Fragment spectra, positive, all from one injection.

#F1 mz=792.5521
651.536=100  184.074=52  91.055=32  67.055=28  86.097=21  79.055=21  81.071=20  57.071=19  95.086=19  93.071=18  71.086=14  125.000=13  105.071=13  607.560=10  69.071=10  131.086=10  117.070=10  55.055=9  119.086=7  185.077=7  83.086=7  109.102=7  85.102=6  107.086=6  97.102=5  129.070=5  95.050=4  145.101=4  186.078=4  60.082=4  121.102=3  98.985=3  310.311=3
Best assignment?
Tentative composition C45H79NO8P+. (p = 0.85). Eluted at 224 s.
Peak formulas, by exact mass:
- m/z 55.055 C4H7+
- m/z 57.071 C4H9+
- m/z 60.082 C3H10N+
- m/z 67.055 C5H7+
- m/z 69.071 C5H9+
- m/z 71.086 C5H11+
- m/z 79.055 C6H7+
- m/z 81.071 C6H9+
- m/z 83.086 C6H11+
- m/z 85.102 C6H13+
- m/z 86.097 C5H12N+
- m/z 91.055 C7H7+
- m/z 93.071 C7H9+
- m/z 95.050 C6H7O+
- m/z 95.086 C7H11+
- m/z 97.102 C7H13+
- m/z 105.071 C8H9+
- m/z 107.086 C8H11+
- m/z 109.102 C8H13+
- m/z 117.070 C9H9+
- m/z 119.086 C9H11+
- m/z 125.000 C2H6O4P+
- m/z 129.070 C10H9+
- m/z 131.086 C10H11+
- m/z 145.101 C11H13+
- m/z 184.074 C5H15NO4P+

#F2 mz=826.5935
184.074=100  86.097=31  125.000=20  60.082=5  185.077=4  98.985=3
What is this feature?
C46H85NO9P+; most likely C46H84NO9P as [M+H]+. No structure assigned. (p = 0.87). Eluted at 215 s.
Peak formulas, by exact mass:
- m/z 60.082 C3H10N+
- m/z 86.097 C5H12N+
- m/z 125.000 C2H6O4P+
- m/z 184.074 C5H15NO4P+

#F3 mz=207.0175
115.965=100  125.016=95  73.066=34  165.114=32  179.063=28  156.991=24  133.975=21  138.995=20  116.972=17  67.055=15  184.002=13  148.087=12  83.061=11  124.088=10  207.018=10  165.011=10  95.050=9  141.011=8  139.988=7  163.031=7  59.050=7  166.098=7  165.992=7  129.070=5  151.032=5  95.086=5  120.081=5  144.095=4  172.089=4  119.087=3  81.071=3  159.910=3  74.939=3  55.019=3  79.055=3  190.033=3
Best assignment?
Small ions: 83.061 C4H7N2+, 59.050 C3H7O+. Formula: undetermined. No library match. Eluted at 219 s.

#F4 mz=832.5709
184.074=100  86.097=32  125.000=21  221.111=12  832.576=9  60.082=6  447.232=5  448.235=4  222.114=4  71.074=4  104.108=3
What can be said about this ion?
C44H83NO11P+; most likely C44H82NO11P as [M+H]+. No structure assigned. (p = 0.72). Eluted at 216 s.
Peak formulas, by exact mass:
- m/z 60.082 C3H10N+
- m/z 86.097 C5H12N+
- m/z 125.000 C2H6O4P+
- m/z 184.074 C5H15NO4P+
- m/z 447.232 C25H36O5P+
- m/z 832.576 precursor
Ranked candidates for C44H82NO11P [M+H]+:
- 0.11 p-isopgf2-pc, CCCCCCCCCCCCCCCC(=O)OCC(COP(=O)([O-])OCC[N+](C)(C)C)OC(=O)CCCC=CCC1C(O)CC(O)C1C=CC(O)CCCCC
- 0.03 CCCCCCCCCCCCCCCC(=O)OC(COC(=O)CCCCCCC1C(O)CC(=O)C1C=CC(O)CCCCC)COP(=O)([O-])OCC[N+](C)(C)C
- 0.86 something else

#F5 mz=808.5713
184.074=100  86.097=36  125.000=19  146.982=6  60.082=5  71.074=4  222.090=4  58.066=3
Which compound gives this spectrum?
Tentatively CCCCCCCCCCCCCCCC(=O)OCC(COP(=O)([O-])OCC[N+](C)(C)C)OC(=O)CCCCCCCC1OOC(CCCCCCCC)O1 or a related isomer (C42H82NO11P, [M+H]+). Class: Glycerophospholipids. (p = 0.53). Eluted at 222 s.
Peak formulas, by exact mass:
- m/z 60.082 C3H10N+
- m/z 86.097 C5H12N+
- m/z 125.000 C2H6O4P+
- m/z 184.074 C5H15NO4P+
Ranked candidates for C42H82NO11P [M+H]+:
- 0.33 CCCCCCCCCCCCCCCC(=O)OCC(COP(=O)([O-])OCC[N+](C)(C)C)OC(=O)CCCCCCCC1OOC(CCCCCCCC)O1
- 0.67 something else

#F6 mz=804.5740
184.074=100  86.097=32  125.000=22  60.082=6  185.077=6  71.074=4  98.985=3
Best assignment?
Tentative composition C43H83NO10P+. (p = 0.63). Eluted at 212 s.
Peak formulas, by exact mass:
- m/z 60.082 C3H10N+
- m/z 86.097 C5H12N+
- m/z 125.000 C2H6O4P+
- m/z 184.074 C5H15NO4P+

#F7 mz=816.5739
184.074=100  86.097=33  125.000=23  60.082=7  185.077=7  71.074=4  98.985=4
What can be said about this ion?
Tentative composition C44H83NO10P+. Class: Glycerophospholipids. (p = 0.81). Eluted at 222 s.
Peak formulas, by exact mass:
- m/z 60.082 C3H10N+
- m/z 86.097 C5H12N+
- m/z 125.000 C2H6O4P+
- m/z 184.074 C5H15NO4P+

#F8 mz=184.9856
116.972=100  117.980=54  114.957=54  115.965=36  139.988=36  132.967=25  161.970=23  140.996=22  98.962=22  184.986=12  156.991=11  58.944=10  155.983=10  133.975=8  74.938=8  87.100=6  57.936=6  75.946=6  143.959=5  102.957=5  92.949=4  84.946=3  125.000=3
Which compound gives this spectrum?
Likely inorganic or metal-containing ion. (p = 0.80). Eluted at 223 s.

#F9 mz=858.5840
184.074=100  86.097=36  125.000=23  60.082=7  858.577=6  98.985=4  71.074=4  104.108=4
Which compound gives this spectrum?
Tentative composition C46H85NO11P+. (p = 0.80). Eluted at 212 s.
Peak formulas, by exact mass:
- m/z 60.082 C3H10N+
- m/z 86.097 C5H12N+
- m/z 98.985 H4O4P+
- m/z 125.000 C2H6O4P+
- m/z 184.074 C5H15NO4P+

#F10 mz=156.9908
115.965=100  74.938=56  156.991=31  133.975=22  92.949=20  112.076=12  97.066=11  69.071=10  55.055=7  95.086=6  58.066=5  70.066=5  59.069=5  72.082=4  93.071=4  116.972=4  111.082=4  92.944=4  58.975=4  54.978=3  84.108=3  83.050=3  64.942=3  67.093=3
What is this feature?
Likely inorganic or metal-containing ion. (p = 0.80). Eluted at 227 s.

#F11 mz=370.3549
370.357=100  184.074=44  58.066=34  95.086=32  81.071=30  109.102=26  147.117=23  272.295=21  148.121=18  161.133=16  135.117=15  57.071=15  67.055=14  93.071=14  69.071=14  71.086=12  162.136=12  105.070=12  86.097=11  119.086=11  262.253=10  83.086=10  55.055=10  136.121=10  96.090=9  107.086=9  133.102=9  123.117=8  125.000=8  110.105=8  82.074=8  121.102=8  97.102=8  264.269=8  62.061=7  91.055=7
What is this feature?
Small ions: 161.133 C12H17+, 135.117 C10H15+, 133.102 C10H13+, 123.117 C9H15+, 121.102 C9H13+, 119.086 C9H11+, 109.102 C8H13+, 107.086 C8H11+, 105.070 C8H9+, 97.102 C7H13+, 95.086 C7H11+, 93.071 C7H9+, 91.055 C7H7+, 86.097 C5H12N+, 83.086 C6H11+, 81.071 C6H9+, 71.086 C5H11+, 69.071 C5H9+, 67.055 C5H7+, 62.061 C2H8NO+, 58.066 C3H8N+, 57.071 C4H9+, 55.055 C4H7+. Formula: undetermined. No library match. Eluted at 212 s.

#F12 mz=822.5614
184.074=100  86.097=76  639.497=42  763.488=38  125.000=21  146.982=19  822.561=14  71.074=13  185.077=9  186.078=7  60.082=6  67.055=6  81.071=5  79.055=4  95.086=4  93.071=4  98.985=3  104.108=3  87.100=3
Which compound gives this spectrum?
Tentative composition C46H81NO9P+. The call may need more than this one scan. (p = 0.54). Eluted at 214 s.
Peak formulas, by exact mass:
- m/z 60.082 C3H10N+
- m/z 67.055 C5H7+
- m/z 79.055 C6H7+
- m/z 81.071 C6H9+
- m/z 86.097 C5H12N+
- m/z 125.000 C2H6O4P+
- m/z 184.074 C5H15NO4P+
- m/z 822.561 precursor

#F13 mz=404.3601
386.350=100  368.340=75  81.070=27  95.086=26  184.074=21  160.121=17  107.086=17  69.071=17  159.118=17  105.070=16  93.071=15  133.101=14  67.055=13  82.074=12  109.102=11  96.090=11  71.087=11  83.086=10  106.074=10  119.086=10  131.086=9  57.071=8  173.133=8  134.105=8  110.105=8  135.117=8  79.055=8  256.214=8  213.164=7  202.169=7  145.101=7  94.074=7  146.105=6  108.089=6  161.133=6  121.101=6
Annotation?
Tentative composition C27H47O2+. The selected precursor is its M+1 isotope peak. Eluted at 214 s.

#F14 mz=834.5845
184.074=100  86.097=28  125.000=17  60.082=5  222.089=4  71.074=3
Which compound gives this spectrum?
Tentatively the lipid PC 36:2;O3 (C44H84NO11P, [M+H]+). (p = 0.53). Eluted at 227 s.
Peak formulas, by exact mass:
- m/z 60.082 C3H10N+
- m/z 86.097 C5H12N+
- m/z 125.000 C2H6O4P+
- m/z 184.074 C5H15NO4P+

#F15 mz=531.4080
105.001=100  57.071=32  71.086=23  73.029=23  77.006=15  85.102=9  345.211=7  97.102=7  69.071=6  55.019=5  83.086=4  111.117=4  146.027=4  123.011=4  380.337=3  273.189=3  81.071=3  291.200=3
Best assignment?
Likely CCCCCCCCCCCCOC(=O)CCSCCC(=O)OCCCCCCC(O)CCCCC or a close isomer (C30H58O5S, [M+H]+). (p = 0.87). Eluted at 232 s.
Peak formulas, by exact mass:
- m/z 55.019 C3H3O+
- m/z 57.071 C4H9+
- m/z 69.071 C5H9+
- m/z 71.086 C5H11+
- m/z 73.029 C3H5O2+
- m/z 77.006 C2H5OS+
- m/z 83.086 C6H11+
- m/z 85.102 C6H13+
- m/z 97.102 C7H13+
- m/z 105.001 C3H5O2S+
- m/z 111.117 C8H15+
- m/z 345.211 C18H33O4S+ (C12H26O lost)
Ranked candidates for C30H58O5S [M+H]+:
- 0.30 Didodecyl 3,3'-sulphinylbispropionate, CCCCCCCCCCCCOC(=O)CC[S+]([O-])CCC(=O)OCCCCCCCCCCCC
- 0.05 CCCCCCCCCCCCOC(=O)CCSCCC(=O)OCCCCCCC(O)CCCCC
- 0.04 CCCCCCCCCCCCOC(=O)CCSCC(O)C(=O)OCCCCCCCCCCCC
- 0.03 CC(C)CCCCCCCCCOC(=O)CC[S+]([O-])CCC(=O)OCCCCCCCCCC(C)C (in silico)
- 0.03 CCCCCCCCCCCCOC(=O)CCSCCC(=O)OCCCCCCCCCCCCO (in silico)
- 0.55 something else

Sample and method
Sample origin: Mus musculus
Mass spectrometer: Q Exactive Plus
Method: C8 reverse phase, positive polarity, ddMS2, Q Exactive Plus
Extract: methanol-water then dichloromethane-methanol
Material: plasma
Latitude and longitude as deposited: 35.19 N, 97.44 W
Treatment: uninfected control
Health: healthy
Data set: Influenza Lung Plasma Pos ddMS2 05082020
